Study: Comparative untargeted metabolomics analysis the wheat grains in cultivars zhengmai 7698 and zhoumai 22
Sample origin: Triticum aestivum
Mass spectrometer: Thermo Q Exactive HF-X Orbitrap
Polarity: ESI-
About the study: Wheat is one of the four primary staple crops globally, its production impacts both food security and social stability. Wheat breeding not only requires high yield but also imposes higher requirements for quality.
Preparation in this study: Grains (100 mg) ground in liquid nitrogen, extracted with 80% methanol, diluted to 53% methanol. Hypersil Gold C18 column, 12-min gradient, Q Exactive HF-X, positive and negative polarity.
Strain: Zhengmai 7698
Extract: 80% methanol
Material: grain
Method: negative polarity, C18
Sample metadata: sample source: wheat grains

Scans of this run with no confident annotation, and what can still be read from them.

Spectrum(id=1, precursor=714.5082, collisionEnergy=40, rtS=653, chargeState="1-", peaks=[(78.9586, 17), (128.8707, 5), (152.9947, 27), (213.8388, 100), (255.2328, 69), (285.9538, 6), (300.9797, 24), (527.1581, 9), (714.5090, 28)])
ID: Composition C39H73NO8P-; not identified further.

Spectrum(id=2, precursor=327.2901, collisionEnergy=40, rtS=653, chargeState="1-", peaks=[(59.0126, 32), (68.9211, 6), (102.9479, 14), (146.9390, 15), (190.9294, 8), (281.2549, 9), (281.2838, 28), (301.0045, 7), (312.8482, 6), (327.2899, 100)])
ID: Tentative composition C20H39O3-.

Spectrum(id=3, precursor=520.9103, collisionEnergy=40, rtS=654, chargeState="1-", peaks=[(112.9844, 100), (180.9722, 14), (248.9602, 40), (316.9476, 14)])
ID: Likely inorganic or metal-containing ion.

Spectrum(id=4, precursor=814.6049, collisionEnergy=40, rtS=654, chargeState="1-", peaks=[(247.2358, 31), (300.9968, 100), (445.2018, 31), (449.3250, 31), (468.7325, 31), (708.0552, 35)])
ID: Tentative composition C45H84NO11-. Another ion of the same compound would help confirm this.

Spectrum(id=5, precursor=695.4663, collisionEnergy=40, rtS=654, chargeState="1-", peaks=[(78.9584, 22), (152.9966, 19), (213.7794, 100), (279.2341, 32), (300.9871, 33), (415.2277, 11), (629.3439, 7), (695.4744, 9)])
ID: Composition C39H68O8P-; not identified further. This scan alone may not settle the call. Much of the strong signal is not assigned to this ion.

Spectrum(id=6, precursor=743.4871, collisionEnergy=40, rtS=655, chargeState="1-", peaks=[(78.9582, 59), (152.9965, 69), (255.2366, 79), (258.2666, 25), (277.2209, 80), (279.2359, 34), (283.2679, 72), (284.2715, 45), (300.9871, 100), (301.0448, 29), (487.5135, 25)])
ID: Composition C40H72O10P-; not identified further. Much of the strong signal is not assigned to this ion.

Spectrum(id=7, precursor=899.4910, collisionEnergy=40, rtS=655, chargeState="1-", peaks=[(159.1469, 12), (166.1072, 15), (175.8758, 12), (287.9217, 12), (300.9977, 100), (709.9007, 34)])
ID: Likely the lipid PI 34:3 (C43H77O13P, [M-H+HCOONa]-). Another ion of the same compound would help confirm this.

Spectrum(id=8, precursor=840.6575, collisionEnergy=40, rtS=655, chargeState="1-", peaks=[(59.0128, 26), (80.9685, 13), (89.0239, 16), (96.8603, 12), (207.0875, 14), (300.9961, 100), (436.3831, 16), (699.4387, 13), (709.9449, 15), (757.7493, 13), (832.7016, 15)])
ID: Tentative composition C48H90NO10-.

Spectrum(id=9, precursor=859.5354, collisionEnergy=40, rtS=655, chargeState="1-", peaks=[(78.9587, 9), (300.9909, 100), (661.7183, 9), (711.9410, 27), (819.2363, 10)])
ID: Tentative composition C45H80O13P-. This scan alone may not settle the call.

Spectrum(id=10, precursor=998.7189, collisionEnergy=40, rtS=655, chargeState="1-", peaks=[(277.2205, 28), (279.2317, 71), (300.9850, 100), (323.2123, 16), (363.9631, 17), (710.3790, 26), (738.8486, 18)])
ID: Tentative composition C59H101NO9P-. This scan alone may not settle the call.

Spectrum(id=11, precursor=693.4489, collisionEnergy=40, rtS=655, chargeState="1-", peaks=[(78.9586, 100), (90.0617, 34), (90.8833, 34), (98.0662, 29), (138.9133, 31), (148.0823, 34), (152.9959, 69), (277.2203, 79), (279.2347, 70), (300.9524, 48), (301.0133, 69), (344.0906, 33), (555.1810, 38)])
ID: Tentative composition C37H67NaO8P-. Another ion of the same compound would help confirm this.

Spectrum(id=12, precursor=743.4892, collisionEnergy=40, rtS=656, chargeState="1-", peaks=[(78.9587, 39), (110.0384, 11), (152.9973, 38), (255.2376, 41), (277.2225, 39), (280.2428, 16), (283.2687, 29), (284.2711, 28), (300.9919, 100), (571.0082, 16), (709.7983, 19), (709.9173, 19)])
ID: Tentative composition C40H72O10P-. This scan alone may not settle the call.

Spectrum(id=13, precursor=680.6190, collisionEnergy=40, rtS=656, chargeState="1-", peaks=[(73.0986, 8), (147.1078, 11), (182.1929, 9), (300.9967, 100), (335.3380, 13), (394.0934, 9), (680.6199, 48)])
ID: Tentative composition C42H82NO5-. This scan alone may not settle the call. Much of the strong signal is not assigned to this ion.

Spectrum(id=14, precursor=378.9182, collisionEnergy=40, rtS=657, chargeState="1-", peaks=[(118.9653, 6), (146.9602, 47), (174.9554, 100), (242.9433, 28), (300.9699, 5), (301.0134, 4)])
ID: Likely inorganic or metal-containing ion.

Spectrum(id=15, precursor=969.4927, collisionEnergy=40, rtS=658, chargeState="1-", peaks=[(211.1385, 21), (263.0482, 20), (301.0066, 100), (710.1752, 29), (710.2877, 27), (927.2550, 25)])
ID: A weak lead: PI 36:5, C45H77O13P, [M+CF3COO]-. Another ion of the same compound would help confirm this.

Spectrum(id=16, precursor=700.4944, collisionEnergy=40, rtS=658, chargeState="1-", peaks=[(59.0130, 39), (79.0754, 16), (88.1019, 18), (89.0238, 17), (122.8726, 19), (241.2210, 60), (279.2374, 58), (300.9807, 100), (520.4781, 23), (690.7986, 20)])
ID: Tentative composition C38H71NO8P-. The spectrum may be mixed.

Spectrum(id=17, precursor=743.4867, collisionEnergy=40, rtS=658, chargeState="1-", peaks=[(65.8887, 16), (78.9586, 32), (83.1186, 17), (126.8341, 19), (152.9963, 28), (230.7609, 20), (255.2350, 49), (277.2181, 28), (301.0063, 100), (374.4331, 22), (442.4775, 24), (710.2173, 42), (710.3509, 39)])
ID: Composition C40H72O10P-; not identified further. This scan alone may not settle the call.

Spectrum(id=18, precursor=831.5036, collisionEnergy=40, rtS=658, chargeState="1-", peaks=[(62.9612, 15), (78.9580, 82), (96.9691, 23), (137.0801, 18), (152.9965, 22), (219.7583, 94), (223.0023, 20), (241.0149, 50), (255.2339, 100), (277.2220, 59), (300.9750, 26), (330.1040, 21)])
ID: Composition C43H76O13P-; not identified further. This scan alone may not settle the call.

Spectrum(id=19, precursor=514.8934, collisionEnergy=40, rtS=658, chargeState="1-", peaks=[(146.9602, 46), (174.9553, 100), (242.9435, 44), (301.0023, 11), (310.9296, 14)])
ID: Likely inorganic or metal-containing ion. This scan alone may not settle the call.

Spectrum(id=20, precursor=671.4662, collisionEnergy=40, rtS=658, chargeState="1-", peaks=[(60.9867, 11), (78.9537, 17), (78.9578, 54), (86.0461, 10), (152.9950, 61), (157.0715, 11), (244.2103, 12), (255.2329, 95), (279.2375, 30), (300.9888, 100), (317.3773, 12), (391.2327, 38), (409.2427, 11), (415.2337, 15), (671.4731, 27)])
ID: Tentative composition C37H68O8P-.

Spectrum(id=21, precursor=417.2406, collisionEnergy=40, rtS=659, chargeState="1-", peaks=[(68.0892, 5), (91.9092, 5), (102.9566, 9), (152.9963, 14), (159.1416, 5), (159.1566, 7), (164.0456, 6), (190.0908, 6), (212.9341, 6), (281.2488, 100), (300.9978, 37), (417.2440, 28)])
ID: Tentative composition C21H38O6P-. This scan alone may not settle the call.

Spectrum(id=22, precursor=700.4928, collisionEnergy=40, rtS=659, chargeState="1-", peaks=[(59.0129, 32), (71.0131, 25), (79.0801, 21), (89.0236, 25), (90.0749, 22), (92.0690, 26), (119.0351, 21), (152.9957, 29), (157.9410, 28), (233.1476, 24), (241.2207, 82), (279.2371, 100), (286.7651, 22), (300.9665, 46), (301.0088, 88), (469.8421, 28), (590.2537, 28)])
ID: Tentative composition C38H71NO8P-. Much of the strong signal is not assigned to this ion. The spectrum may be mixed.

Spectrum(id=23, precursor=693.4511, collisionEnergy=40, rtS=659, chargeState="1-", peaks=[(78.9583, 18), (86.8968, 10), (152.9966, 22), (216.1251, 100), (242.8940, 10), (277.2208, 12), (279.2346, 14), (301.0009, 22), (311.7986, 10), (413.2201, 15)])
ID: Composition C39H66O8P-; not identified further. This scan alone may not settle the call. Much of the strong signal is not assigned to this ion.

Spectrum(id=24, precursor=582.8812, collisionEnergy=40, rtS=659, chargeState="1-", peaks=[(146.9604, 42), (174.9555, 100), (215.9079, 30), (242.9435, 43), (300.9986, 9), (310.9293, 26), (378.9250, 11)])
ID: Likely inorganic or metal-containing ion.

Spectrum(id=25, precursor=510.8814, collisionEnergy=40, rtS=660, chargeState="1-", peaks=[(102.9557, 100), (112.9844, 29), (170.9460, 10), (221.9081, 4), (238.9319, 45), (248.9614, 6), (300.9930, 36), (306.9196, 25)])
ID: Likely inorganic or metal-containing ion.
